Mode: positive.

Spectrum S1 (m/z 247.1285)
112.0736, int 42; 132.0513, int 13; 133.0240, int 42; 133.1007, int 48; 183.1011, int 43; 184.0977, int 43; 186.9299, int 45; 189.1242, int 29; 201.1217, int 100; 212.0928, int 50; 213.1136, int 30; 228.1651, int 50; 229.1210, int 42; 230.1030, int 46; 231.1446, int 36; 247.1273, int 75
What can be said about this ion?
Losses from the precursor: NH3 to 230.1030, CH2O2 to 201.1217. Eluted at 0.9 min.

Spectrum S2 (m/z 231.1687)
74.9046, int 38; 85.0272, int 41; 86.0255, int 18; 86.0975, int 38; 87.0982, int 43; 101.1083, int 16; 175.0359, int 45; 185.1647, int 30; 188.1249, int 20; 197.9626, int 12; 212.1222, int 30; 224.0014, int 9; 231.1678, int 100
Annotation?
Not annotated. Eluted at 1.0 min.

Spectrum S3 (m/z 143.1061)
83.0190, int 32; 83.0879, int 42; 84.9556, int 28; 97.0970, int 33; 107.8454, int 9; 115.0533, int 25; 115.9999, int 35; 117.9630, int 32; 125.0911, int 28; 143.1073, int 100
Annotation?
Tentative composition C8H15O2+. Some main peaks are unassigned, so the spectrum may be mixed. Eluted at 1.4 min.

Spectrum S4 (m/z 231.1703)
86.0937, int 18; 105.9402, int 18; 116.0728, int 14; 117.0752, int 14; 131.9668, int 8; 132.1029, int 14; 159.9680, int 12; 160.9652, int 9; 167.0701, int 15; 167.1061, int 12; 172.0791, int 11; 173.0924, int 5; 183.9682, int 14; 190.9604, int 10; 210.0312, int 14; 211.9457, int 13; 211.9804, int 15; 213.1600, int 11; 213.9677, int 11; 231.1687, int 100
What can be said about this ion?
Tentative composition C11H23N2O3+. The call may need more than this one scan. Some main peaks are unassigned, so the spectrum may be mixed. Eluted at 1.8 min.

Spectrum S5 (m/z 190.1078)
97.0657, int 5 C6H9O+ (C2H7NO3 lost); 97.0951, int 5; 115.0769, int 6; 118.0851, int 10 C5H12NO2+ (C3H4O2 lost); 126.1250, int 4; 139.9796, int 4; 143.1228, int 3; 143.9946, int 3; 144.1023, int 100 C7H14NO2+ (CH2O2 lost); 145.1056, int 8; 157.0895, int 5; 167.9809, int 5; 171.1676, int 3; 172.0959, int 12 C8H14NO3+ (H2O lost); 173.9801, int 5; 190.1099, int 45
What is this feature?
Ion formula C8H16NO4+; adduct and structure open. A better scan would help confirm this. (p = 0.98). Eluted at 2.2 min.

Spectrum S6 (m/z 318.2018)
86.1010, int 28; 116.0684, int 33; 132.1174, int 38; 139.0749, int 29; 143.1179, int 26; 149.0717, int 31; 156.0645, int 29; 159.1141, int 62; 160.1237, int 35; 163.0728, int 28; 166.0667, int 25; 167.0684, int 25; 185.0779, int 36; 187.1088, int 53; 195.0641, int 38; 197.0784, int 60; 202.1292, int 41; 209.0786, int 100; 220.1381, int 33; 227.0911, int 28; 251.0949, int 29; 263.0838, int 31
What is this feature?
Tentative composition C14H28N3O5+. The call may need more than this one scan. Some main peaks are unassigned, so the spectrum may be mixed. Eluted at 2.3 min.

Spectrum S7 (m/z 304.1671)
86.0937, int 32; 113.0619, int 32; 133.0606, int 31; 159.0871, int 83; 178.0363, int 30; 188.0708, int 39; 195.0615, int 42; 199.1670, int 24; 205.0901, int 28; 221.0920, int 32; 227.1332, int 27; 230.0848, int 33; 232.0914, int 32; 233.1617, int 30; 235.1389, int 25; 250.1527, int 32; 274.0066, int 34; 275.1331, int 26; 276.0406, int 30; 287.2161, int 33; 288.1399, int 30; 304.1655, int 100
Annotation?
Tentative composition C16H22N3O3+. A better scan would help confirm this. Some main peaks are unassigned, so the spectrum may be mixed. Eluted at 2.4 min.

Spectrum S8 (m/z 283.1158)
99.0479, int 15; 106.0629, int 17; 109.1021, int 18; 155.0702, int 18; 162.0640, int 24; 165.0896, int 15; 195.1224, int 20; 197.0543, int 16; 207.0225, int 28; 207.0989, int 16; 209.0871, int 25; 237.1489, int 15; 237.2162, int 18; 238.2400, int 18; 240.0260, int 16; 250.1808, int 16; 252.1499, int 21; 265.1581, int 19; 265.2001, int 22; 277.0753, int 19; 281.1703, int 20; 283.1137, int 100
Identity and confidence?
By mass alone: 109.1021 C8H13+. Eluted at 2.5 min.

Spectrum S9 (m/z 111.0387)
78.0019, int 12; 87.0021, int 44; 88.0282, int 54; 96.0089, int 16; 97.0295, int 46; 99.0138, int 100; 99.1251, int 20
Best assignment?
Unknown. Eluted at 2.5 min.

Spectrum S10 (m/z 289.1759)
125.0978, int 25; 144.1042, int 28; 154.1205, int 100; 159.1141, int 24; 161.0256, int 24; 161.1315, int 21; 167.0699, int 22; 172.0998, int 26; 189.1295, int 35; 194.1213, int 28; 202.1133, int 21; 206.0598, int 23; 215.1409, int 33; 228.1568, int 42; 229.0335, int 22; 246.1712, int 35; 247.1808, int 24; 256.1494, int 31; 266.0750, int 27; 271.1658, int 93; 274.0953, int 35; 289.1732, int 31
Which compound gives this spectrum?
Tentative composition C13H25N2O5+. A better scan would help confirm this. Some main peaks are unassigned, so the spectrum may be mixed. Eluted at 2.7 min.

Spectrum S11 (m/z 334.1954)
93.0694, int 18 C7H9+; 129.0665, int 23 C5H9N2O2+; 137.0572, int 28; 147.0770, int 30 C5H11N2O3+; 149.0583, int 33; 160.1338, int 100 C8H18NO2+; 161.1356, int 17; 167.0674, int 24 C4H11N2O5+; 173.1348, int 29; 175.0713, int 27 C6H11N2O4+; 177.0693, int 16; 181.0488, int 16 C9H9O4+; 192.1019, int 16 C11H14NO2+; 195.1030, int 16 C11H15O3+; 215.1260, int 19; 247.1639, int 44 C11H23N2O4+ (C3H5NO2 lost); 249.1098, int 16; 257.1430, int 17; 270.1355, int 20 C13H20NO5+ (CH8N2O lost); 275.1264, int 17; 316.1875, int 32 C14H26N3O5+ (H2O lost); 334.1957, int 29 precursor
What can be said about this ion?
Ion C14H28N3O6+, likely [M+H]+ of C14H27N3O6; structure open. A better scan would help confirm this. (p = 0.79). Eluted at 2.7 min.

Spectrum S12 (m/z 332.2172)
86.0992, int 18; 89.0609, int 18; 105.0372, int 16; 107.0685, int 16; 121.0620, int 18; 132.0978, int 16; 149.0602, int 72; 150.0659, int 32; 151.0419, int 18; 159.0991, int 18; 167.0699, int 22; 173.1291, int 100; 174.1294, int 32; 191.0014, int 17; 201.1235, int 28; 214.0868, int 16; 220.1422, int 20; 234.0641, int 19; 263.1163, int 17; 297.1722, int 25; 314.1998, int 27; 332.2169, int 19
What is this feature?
By mass alone: 89.0609 C4H9O2+. Often a marker: 89.0609 (polyethylene glycol unit); isomers are possible. Eluted at 2.7 min.

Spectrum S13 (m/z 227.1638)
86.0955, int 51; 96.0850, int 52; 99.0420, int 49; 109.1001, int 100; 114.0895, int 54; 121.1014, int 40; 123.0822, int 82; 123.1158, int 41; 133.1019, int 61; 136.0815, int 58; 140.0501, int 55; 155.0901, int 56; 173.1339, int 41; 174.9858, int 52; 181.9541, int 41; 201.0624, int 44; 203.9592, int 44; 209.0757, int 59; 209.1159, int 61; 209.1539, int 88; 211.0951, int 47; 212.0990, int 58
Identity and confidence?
Losses from the precursor: H2O to 209.1539. By mass alone: 121.1014 C9H13+. Eluted at 2.9 min.

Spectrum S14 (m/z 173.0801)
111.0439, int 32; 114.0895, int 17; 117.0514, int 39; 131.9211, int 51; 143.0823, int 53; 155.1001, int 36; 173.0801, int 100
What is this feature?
Tentative composition C8H13O4+. A better scan would help confirm this. Some main peaks are unassigned, so the spectrum may be mixed. Eluted at 2.9 min.

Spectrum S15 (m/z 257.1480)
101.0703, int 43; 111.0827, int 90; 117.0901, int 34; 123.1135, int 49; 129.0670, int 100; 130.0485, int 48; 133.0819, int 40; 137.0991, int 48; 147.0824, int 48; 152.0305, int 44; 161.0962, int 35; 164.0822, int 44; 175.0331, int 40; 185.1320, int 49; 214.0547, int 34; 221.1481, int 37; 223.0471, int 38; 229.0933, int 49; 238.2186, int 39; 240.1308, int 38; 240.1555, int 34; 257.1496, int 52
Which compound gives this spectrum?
Ion formula C12H21N2O4+; adduct and structure open. A better scan would help confirm this. Some main peaks are unassigned, so the spectrum may be mixed. Eluted at 2.9 min.

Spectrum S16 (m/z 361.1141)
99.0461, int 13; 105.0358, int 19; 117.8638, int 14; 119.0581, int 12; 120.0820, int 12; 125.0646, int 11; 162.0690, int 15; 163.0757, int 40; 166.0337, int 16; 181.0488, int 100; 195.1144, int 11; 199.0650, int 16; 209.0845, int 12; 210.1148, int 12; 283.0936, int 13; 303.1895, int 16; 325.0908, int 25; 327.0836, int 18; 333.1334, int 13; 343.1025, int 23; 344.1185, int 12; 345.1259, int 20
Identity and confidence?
Losses from the precursor: H2O to 343.1025, 2 H2O to 325.0908, C6H12O6 to 181.0488. Eluted at 3.0 min.

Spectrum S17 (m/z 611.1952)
118.0862, int 25; 129.0521, int 33; 140.0667, int 24; 167.0676, int 22; 187.1148, int 23; 261.0698, int 24; 273.0764, int 22 C15H13O5+; 292.8397, int 22; 300.9127, int 30; 301.0990, int 27 C24H13+; 303.0850, int 100 C16H15O6+; 304.0937, int 23; 314.0714, int 24; 365.1593, int 24 C19H25O7+; 418.2270, int 27; 431.1353, int 29 C22H23O9+; 447.1609, int 25 C23H27O9+; 465.1376, int 31 C22H25O11+; 538.7803, int 22; 584.2286, int 22; 608.9764, int 23; 609.1677, int 24
What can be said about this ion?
[M+H]+ of C28H34O15; a weak lead is Hesperidin, COc1ccc(C2CC(=O)c3c(O)cc(OC4OC(COC5OC(C)C(O)C(O)C5O)C(O)C(O)C4O)cc3O2)cc1O or something close to it. (p = 0.57). Eluted at 3.3 min.

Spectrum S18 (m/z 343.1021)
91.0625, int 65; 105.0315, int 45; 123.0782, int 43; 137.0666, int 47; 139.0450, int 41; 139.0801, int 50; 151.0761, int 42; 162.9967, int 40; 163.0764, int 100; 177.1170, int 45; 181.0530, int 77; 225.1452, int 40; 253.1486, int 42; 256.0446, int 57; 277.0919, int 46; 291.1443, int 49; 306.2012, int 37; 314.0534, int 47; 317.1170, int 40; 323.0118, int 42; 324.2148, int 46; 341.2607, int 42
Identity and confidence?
Tentative composition C15H19O9+. The call may need more than this one scan. Some main peaks are unassigned, so the spectrum may be mixed. Eluted at 3.4 min.

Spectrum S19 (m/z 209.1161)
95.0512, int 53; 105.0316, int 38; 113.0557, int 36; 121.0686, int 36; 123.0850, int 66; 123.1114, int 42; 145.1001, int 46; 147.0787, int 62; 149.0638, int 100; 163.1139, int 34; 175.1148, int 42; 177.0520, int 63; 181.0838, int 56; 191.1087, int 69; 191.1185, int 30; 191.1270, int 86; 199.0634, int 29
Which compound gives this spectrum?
Tentative composition C12H17O3+. A better scan would help confirm this. Some main peaks are unassigned, so the spectrum may be mixed. Eluted at 3.5 min.

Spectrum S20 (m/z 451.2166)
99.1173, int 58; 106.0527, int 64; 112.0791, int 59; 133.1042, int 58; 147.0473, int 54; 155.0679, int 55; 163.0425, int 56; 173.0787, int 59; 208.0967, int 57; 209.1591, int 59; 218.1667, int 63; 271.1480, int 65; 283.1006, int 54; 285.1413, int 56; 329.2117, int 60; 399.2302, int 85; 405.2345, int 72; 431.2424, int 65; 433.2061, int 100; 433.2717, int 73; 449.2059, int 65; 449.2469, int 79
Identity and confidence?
Ion formula C20H35O11+; adduct and structure open. A better scan would help confirm this. Some main peaks are unassigned, so the spectrum may be mixed. Eluted at 3.6 min.

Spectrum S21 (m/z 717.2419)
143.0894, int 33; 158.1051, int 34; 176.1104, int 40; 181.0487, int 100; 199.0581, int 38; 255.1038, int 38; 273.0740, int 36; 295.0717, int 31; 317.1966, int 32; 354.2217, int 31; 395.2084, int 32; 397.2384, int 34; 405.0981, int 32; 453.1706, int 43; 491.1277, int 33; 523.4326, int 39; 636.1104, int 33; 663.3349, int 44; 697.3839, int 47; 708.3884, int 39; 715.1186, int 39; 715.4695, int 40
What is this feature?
Tentative composition C35H41O16+. This ion alone may not settle the call. Eluted at 3.7 min.

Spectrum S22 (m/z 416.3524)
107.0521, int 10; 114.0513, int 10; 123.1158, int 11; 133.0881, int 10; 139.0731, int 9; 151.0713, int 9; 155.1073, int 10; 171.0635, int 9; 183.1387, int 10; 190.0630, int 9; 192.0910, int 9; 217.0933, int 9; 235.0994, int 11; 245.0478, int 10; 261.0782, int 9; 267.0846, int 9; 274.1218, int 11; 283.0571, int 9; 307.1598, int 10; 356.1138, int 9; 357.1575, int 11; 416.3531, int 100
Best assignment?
Tentative composition C27H46NO2+. Eluted at 3.7 min.

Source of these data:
Source: Homo sapiens
MS platform: maXis
Clinical group: healthy
Time: week 9
Material: skin swab, Arm
Treatment: personal products resumed
Method: C18 positive ESI, maXis Q-TOF
Title: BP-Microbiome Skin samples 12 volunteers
